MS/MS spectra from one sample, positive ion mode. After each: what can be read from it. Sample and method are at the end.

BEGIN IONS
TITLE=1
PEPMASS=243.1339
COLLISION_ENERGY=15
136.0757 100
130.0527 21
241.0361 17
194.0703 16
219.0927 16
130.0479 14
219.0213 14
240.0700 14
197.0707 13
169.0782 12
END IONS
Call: The ion is C11H19N2O4+. A better scan would help confirm this. Elutes at 2.4 min.

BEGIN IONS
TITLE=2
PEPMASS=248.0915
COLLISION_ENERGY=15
130.0497 100 C5H8NO3+
136.0734 46
136.0769 42 C8H10NO+
117.0327 31 C8H5O+
137.0789 23
219.0935 18
145.0296 14 C9H5O2+
129.0645 12
158.0667 10
208.0588 10
END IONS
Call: Best ion formula, uncertain: C13H14NO4+. A better scan would help confirm this. Elutes at 2.4 min.
Structure candidates for C13H15NO5 [M+H-H2O]+, most likely first: 0.29 N-Phenylacetylglutamic acid, O=C(O)CCC(NC(=O)Cc1ccccc1)C(=O)O; 0.71 something else

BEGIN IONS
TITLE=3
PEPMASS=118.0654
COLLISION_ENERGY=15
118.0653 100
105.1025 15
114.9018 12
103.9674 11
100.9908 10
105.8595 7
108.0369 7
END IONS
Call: Best ion formula, uncertain: C8H8N+. A better scan would help confirm this. Elutes at 2.4 min.

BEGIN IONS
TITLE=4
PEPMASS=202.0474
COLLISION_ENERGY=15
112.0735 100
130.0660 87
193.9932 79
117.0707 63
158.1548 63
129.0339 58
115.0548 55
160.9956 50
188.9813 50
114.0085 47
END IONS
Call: The ion is C9H9NNaO3+. Another ion of the same compound would help confirm this. Much of the strong signal is not assigned to this ion. Elutes at 2.4 min.

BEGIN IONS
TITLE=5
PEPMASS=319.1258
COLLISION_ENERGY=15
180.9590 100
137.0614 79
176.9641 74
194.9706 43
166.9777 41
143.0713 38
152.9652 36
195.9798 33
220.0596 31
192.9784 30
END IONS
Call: The ion is C14H20N2NaO5+. A better scan would help confirm this. Much of the strong signal is not assigned to this ion. Elutes at 2.4 min.

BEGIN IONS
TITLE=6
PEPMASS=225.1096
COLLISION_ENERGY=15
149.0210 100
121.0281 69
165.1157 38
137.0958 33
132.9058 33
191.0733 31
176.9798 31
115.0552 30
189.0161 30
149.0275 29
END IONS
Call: No annotation. Elutes at 2.5 min.

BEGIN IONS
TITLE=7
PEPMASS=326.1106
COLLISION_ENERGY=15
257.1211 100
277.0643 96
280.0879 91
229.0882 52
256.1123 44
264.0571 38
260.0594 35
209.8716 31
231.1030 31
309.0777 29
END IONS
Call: The ion is C15H17N3NaO4+. A better scan would help confirm this. Much of the strong signal is not assigned to this ion. Elutes at 2.5 min.

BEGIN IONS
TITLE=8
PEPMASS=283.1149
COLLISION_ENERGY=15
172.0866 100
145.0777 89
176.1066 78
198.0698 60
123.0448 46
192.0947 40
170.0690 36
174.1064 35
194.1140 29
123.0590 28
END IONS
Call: Not annotated. Elutes at 2.6 min.

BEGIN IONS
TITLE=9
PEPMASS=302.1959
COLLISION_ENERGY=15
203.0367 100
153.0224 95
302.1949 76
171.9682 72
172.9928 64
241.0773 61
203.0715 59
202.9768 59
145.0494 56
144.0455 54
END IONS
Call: Not annotated. Elutes at 2.6 min.

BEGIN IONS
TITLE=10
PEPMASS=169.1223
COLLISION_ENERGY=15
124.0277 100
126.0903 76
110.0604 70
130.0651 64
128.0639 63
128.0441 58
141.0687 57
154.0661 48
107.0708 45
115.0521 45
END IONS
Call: Best ion formula, uncertain: C10H17O2+. A better scan would help confirm this. Much of the strong signal is not assigned to this ion. Elutes at 2.6 min.

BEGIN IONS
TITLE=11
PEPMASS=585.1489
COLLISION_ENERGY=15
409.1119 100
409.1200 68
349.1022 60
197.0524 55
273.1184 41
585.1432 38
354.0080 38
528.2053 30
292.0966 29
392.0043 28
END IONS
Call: Neutral losses: C6H8O6 to 409.1200. Elutes at 2.7 min.

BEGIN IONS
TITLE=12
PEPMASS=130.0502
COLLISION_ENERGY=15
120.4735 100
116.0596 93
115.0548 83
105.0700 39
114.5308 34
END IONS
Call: Best ion formula, uncertain: C5H8NO3+. A better scan would help confirm this. Much of the strong signal is not assigned to this ion. Elutes at 2.8 min.

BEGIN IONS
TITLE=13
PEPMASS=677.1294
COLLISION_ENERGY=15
501.0978 100 C22H22NaO12+
613.0924 40
325.0658 39
476.1996 32
232.9895 30 C5H6NaO9+
418.1529 24
403.1848 20
487.2296 20
325.0744 19
502.0887 19
END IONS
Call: Best ion formula, uncertain: C28H30NaO18+. A better scan would help confirm this. Elutes at 2.8 min.

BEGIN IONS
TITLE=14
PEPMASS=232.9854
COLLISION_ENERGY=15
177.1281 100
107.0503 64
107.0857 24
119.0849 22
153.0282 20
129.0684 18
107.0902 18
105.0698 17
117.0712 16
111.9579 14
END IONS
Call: Neutral losses: SO3 to 153.0282. Elutes at 2.8 min.

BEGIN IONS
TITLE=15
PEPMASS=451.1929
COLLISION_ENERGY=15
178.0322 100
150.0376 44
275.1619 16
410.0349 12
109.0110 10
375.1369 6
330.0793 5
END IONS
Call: The ion is C21H32NaO9+. A better scan would help confirm this. Elutes at 2.8 min.

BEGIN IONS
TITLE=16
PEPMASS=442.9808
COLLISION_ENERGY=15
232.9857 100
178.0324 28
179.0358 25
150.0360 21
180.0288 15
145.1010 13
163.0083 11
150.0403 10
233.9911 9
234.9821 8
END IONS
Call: Reads as inorganic or metal-containing ion. A better scan would help confirm this. Elutes at 2.8 min.

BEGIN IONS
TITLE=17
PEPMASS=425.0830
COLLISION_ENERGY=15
178.0326 100 C9H8NOS+
150.0375 43 C8H8NS+
179.0356 10
109.0107 10 C6H5S+
394.0404 9 C17H16NO6S2+ (loss of CH5N)
425.0831 4 C18H21N2O6S2+ precursor
151.0406 4
END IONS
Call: Likely formula C18H20N2O6S2 ([M+H]+, ion C18H21N2O6S2+). Elutes at 3.0 min.
Structure candidates for C18H20N2O6S2 [M+H]+, most likely first: 0.20 CNCCN1C(=O)C(OS(=O)(=O)O)C(c2ccc(O)cc2)Sc2ccccc21 (in silico); 0.03 CNCCN1C(=O)C(O)C(c2ccc(OS(=O)(=O)O)cc2)Sc2ccccc21 (in silico); 0.77 something else

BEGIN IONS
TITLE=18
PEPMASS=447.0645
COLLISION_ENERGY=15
178.0323 100
367.1084 68 C18H20N2NaO3S+ (loss of SO3)
447.0670 34 C18H20N2NaO6S2+ precursor
150.0370 32 C8H8NS+
368.1126 21
369.1051 9 C17H18N2NaO6+ (loss of CH2S2)
179.0370 7
109.0105 7 C6H5S+
191.0635 6
349.0984 4 C18H18N2NaO2S+ (loss of H2O4S)
END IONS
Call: Likely formula C18H20N2O6S2 ([M+Na]+, ion C18H20N2NaO6S2+). Another ion of the same compound would help confirm this. Elutes at 3.0 min.

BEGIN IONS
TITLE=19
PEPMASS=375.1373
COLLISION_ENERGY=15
178.0326 100 C9H8NOS+
150.0376 56 C8H8NS+
109.0109 17 C6H5S+
179.0356 10
250.1082 8 C13H16NO4+
180.0293 6 C8H6NO4+
151.0408 5
END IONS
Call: Likely formula C19H22N2O4S ([M+H]+, ion C19H23N2O4S+). Class: Benzothiazepines. Elutes at 3.0 min.

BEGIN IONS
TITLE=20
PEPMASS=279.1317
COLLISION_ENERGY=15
279.1300 100 C12H20N2NaO4+ precursor
151.0479 61 C5H8N2NaO2+
262.1042 37 C12H17NNaO4+ (loss of NH3)
201.0470 25
234.1097 21 C11H17NNaO3+ (loss of CH3NO)
152.0322 21 C5H7NNaO3+
169.0602 11 C7H9N2O3+
109.0649 10 C7H9O+
129.0640 9 C3H10N2NaO2+
169.0534 9
END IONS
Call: Best ion formula, uncertain: C12H20N2NaO4+. Another ion of the same compound would help confirm this. Elutes at 3.0 min.

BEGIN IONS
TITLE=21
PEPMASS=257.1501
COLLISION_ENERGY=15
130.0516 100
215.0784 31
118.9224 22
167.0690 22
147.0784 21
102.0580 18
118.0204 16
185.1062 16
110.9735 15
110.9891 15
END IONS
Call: Best ion formula, uncertain: C12H21N2O4+. A better scan would help confirm this. Much of the strong signal is not assigned to this ion. Elutes at 3.1 min.

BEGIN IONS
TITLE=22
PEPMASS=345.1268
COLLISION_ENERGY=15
178.0323 100 C9H8NOS+
150.0374 65 C8H8NS+
109.0109 20 C6H5S+
179.0352 10
151.0404 5
180.0282 4
END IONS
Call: Likely CNCCN1C(=O)C(O)C(c2ccc(O)cc2)Sc2ccccc21 (C18H20N2O3S, [M+H]+). Elutes at 3.1 min.
Structure candidates for C18H20N2O3S [M+H]+, most likely first: 0.72 CNCCN1C(=O)C(O)C(c2ccc(O)cc2)Sc2ccccc21; 0.28 something else

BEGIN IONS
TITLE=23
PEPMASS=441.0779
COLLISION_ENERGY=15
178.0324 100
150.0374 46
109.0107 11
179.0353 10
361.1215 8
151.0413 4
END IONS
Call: Tentative formulas, best first: C18H21N2O7S2+ 0.14. Elutes at 3.1 min.

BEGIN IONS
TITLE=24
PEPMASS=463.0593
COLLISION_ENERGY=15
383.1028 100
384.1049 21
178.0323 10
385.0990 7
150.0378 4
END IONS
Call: Tentative formulas, best first: C18H20N2NaO7S2+ 0.22. Neutral losses: SO3 to 383.1028. Elutes at 3.1 min.

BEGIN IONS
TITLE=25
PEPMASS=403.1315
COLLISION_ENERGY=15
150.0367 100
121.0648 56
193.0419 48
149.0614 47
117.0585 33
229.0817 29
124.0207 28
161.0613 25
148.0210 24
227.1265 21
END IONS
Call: Unassigned. Elutes at 3.2 min.

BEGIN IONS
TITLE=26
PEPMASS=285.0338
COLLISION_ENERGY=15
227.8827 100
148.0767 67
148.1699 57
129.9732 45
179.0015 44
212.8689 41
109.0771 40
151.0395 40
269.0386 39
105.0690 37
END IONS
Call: No confident match or formula. Elutes at 3.2 min.

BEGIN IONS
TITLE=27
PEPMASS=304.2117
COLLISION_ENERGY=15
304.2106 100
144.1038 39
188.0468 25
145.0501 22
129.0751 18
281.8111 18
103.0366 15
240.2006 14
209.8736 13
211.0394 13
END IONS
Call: Unassigned. Elutes at 3.4 min.

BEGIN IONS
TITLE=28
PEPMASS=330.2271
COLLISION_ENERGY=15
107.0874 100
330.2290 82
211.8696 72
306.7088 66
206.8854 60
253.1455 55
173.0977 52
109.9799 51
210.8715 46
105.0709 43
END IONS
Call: Best ion formula, uncertain: C17H32NO5+. A better scan would help confirm this. Much of the strong signal is not assigned to this ion. Elutes at 3.4 min.

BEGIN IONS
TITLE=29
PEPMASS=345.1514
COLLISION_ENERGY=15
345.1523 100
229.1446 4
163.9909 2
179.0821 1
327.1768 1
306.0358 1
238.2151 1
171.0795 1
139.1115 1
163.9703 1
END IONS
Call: No confident match or formula. Elutes at 3.4 min.

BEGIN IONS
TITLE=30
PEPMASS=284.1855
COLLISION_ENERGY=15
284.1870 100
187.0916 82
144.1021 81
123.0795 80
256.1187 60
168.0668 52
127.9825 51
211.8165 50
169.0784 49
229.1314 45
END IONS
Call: Best ion formula, uncertain: C15H26NO4+. A better scan would help confirm this. Much of the strong signal is not assigned to this ion. Elutes at 3.4 min.

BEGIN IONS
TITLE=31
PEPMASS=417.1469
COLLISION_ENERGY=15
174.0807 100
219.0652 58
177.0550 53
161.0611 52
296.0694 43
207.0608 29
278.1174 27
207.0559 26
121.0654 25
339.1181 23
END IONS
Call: Unassigned. Elutes at 3.4 min.

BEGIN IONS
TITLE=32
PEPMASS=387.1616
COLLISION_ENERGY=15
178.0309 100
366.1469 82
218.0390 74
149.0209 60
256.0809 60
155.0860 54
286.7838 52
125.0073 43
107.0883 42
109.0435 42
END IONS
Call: The ion is C16H28NaO9+. A better scan would help confirm this. Much of the strong signal is not assigned to this ion. Elutes at 3.5 min.

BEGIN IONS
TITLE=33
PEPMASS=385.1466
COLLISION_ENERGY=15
209.1145 100 C10H18NaO3+
359.4431 15
123.1167 14 C9H15+
210.1197 12
238.7768 9
133.1041 9
107.9656 9
212.9779 8
121.0488 8 C4H9O4+
227.8363 8
END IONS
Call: Likely formula C16H26O9 ([M+Na]+, ion C16H26NaO9+). A better scan would help confirm this. Elutes at 3.5 min.

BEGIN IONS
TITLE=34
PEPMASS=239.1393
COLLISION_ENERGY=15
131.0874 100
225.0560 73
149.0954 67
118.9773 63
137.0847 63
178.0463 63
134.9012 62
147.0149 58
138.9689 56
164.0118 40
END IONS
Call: The ion is C12H19N2O3+. A better scan would help confirm this. Much of the strong signal is not assigned to this ion. Elutes at 3.5 min.

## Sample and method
MS platform: Waters SYNAPT G2-S
